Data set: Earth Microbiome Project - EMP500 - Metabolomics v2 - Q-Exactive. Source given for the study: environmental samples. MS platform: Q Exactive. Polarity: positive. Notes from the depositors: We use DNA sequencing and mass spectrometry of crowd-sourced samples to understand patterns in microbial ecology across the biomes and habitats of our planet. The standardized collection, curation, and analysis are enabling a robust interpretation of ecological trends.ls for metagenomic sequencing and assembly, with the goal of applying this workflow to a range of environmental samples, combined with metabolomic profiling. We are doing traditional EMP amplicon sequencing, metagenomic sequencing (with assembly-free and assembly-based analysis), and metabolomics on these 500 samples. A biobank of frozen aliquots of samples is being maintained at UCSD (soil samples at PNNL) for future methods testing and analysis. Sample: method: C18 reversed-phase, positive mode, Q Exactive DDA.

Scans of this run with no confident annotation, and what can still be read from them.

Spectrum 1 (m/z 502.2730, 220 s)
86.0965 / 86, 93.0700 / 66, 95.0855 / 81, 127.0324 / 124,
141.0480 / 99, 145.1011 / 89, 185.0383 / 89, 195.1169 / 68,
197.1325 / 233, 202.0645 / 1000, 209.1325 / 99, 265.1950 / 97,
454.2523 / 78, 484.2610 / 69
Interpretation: Candidate ion formulas, none certain: C27H40N3O4S+ 0.68. The first would be C27H39N3O4S as [M+H]+. Assuming C27H40N3O4S+: fragment formulas: 454.2523 C26H36N3O2S+, 197.1325 C15H17+, 145.1011 C11H13+, 141.0480 C6H9N2S+, 127.0324 C5H7N2S+, 95.0855 C7H11+, 93.0700 C7H9+, 86.0965 C5H12N+.

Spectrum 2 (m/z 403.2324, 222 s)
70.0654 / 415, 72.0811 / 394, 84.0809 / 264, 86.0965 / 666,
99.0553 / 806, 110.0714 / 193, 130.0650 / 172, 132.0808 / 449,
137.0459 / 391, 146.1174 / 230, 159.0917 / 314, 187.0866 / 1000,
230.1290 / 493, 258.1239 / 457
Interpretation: By mass alone: 159.0917 C10H11N2+, 146.1174 C7H16NO2+, 137.0459 C5H5N4O+, 132.0808 C9H10N+, 130.0650 C9H8N+, 110.0714 C5H8N3+, 99.0553 C4H7N2O+, 86.0965 C5H12N+, 84.0809 C5H10N+, 72.0811 C4H10N+, 70.0654 C4H8N+. Possible markers: 159.0917 (tryptophan immonium), 130.0650 (indole methylene), 110.0714 (histidine immonium).

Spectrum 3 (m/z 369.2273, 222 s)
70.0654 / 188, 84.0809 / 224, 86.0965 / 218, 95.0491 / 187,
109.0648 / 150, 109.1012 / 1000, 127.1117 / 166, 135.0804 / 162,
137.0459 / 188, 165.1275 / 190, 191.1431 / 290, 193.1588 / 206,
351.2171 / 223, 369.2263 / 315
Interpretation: Candidate ion formulas, none certain: C21H29N4O2+ 0.55. The first would be C21H28N4O2 as [M+H]+. Assuming C21H29N4O2+: fragment formulas: 351.2171 C21H27N4O+, 193.1588 C13H21O+, 191.1431 C13H19O+, 165.1275 C11H17O+, 137.0459 C5H5N4O+, 135.0804 C9H11O+, 127.1117 C8H15O+, 109.1012 C8H13+, 109.0648 C7H9O+, 95.0491 C6H7O+, 86.0965 C5H12N+, 84.0809 C5H10N+, 70.0654 C4H8N+. Mass differences fit H2O to 351.2171.

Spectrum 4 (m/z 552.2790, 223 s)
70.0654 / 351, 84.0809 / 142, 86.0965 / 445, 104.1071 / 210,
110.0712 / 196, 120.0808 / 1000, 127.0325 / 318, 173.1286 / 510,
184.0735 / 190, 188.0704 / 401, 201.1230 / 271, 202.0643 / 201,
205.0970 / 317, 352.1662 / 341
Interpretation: By mass alone: 173.1286 C8H17N2O2+, 120.0808 C8H10N+, 110.0712 C5H8N3+, 104.1071 C5H14NO+, 86.0965 C5H12N+, 84.0809 C5H10N+, 70.0654 C4H8N+. Possible markers: 120.0808 (phenylalanine immonium), 110.0712 (histidine immonium), 104.1071 (choline).

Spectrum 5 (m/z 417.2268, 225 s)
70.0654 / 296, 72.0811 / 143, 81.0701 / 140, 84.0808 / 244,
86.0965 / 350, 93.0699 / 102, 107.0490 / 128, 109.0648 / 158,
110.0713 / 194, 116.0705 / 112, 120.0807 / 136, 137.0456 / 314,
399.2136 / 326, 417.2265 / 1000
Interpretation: By mass alone: 137.0456 C5H5N4O+, 120.0807 C8H10N+, 116.0705 C5H10NO2+, 110.0713 C5H8N3+, 109.0648 C7H9O+, 107.0490 C7H7O+, 93.0699 C7H9+, 86.0965 C5H12N+, 84.0808 C5H10N+, 81.0701 C6H9+, 72.0811 C4H10N+, 70.0654 C4H8N+. Possible markers: 120.0807 (phenylalanine immonium), 110.0713 (histidine immonium), 84.0808 (lysine or pipecolate immonium).

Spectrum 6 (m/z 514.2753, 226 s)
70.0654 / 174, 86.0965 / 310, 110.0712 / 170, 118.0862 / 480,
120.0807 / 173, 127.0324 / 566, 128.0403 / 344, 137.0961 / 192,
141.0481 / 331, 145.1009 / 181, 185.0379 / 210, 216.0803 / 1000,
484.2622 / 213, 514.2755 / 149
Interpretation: By mass alone: 145.1009 C11H13+, 137.0961 C9H13O+, 120.0807 C8H10N+, 118.0862 C5H12NO2+, 110.0712 C5H8N3+, 86.0965 C5H12N+, 70.0654 C4H8N+. Possible markers: 120.0807 (phenylalanine immonium), 110.0712 (histidine immonium), 70.0654 (proline immonium).

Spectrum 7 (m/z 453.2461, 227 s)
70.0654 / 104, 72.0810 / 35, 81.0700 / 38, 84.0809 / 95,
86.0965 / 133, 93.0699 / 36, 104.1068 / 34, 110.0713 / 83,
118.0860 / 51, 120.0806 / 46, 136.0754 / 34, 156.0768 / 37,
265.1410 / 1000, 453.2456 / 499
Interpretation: Candidate ion formulas, none certain: C20H33N6O6+ 0.26. By mass alone: 118.0860 C5H12NO2+, 110.0713 C5H8N3+, 86.0965 C5H12N+, 84.0809 C5H10N+, 70.0654 C4H8N+.

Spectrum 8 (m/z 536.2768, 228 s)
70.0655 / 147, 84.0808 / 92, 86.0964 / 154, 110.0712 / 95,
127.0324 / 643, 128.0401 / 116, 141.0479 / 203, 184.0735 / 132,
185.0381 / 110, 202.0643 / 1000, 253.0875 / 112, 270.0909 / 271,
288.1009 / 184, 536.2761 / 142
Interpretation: By mass alone: 110.0712 C5H8N3+, 86.0964 C5H12N+, 84.0808 C5H10N+, 70.0655 C4H8N+.

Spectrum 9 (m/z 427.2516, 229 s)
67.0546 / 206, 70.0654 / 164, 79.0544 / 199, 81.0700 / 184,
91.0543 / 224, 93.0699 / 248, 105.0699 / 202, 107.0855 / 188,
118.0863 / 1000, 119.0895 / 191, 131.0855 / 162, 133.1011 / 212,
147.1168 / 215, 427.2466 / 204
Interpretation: By mass alone: 147.1168 C11H15+, 133.1011 C10H13+, 131.0855 C10H11+, 118.0863 C5H12NO2+, 107.0855 C8H11+, 105.0699 C8H9+, 93.0699 C7H9+, 91.0543 C7H7+, 81.0700 C6H9+, 79.0544 C6H7+, 70.0654 C4H8N+, 67.0546 C5H7+. Possible markers: 91.0543 (benzyl or tropylium), 70.0654 (proline immonium).

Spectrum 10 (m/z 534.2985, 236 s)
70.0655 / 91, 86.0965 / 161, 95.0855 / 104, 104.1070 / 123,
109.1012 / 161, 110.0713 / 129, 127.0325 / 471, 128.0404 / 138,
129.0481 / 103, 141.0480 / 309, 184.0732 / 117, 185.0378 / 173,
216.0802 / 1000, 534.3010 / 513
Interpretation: By mass alone: 110.0713 C5H8N3+, 109.1012 C8H13+, 104.1070 C5H14NO+, 95.0855 C7H11+, 86.0965 C5H12N+, 70.0655 C4H8N+.

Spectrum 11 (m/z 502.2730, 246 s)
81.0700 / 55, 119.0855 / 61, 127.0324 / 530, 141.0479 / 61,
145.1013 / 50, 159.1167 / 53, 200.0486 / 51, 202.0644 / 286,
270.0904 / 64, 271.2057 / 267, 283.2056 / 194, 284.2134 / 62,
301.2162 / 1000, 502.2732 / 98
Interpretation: Candidate ion formulas, none certain: C27H40N3O4S+ 0.66. The first would be C27H39N3O4S as [M+H]+. Assuming C27H40N3O4S+: assigned ions: 301.2162 C20H29O2+, 283.2056 C20H27O+, 271.2057 C19H27O+, 159.1167 C12H15+, 145.1013 C11H13+, 141.0479 C6H9N2S+, 127.0324 C5H7N2S+, 119.0855 C9H11+, 81.0700 C6H9+.

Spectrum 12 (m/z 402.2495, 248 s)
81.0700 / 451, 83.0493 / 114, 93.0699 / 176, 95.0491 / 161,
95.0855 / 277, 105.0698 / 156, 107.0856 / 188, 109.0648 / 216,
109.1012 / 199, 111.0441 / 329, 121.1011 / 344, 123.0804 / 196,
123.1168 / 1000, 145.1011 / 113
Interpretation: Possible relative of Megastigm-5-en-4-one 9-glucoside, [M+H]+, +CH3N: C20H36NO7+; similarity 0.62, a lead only. Candidate ion formulas, none certain: C20H36NO7+ 0.67. Assuming C20H36NO7+: fragments: 145.1011 C11H13+, 123.1168 C9H15+, 123.0804 C8H11O+, 121.1011 C9H13+, 111.0441 C6H7O2+, 109.1012 C8H13+, 109.0648 C7H9O+, 107.0856 C8H11+, 105.0698 C8H9+, 95.0855 C7H11+, 95.0491 C6H7O+, 93.0699 C7H9+, 83.0493 C5H7O+, 81.0700 C6H9+.

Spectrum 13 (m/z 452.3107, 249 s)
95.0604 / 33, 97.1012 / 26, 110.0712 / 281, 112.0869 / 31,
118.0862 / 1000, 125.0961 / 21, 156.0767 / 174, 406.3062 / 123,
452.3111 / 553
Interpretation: C24H42N3O5+; most likely C24H41N3O5 as [M+H]+. No structure assigned. Class: Carboxylic acids and derivatives. A better scan would help confirm this. Estimated probability 0.84.
Possible structures for C24H41N3O5 [M+H]+ (probability): O=C(O)CCCCCCCCCCCCCCCCC(=O)NC(Cc1cnc[nH]1)C(=O)O (in silico) 10%; O=C(CCCCCCCC1OC1CCCCCCCCO)NC(Cc1cnc[nH]1)C(=O)O (in silico) 3%; none of these 87%
Peak assignments: 110.0712 C5H8N3+; 118.0862 C5H12NO2+; 156.0767 C6H10N3O2+; 406.3062 C23H40N3O3+ (CH2O2 lost); 452.3111 precursor

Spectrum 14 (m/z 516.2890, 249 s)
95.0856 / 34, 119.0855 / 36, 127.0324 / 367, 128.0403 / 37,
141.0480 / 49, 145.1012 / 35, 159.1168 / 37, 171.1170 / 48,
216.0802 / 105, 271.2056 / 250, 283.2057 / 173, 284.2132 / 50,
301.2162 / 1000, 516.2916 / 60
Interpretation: Candidate ion formulas, none certain: C28H42N3O4S+ 0.49.

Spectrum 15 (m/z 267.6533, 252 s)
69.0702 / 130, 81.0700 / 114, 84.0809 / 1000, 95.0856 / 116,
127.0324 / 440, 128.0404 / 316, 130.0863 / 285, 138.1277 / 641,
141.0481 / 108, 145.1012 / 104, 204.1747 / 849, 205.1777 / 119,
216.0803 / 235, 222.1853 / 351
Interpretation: Not annotated.
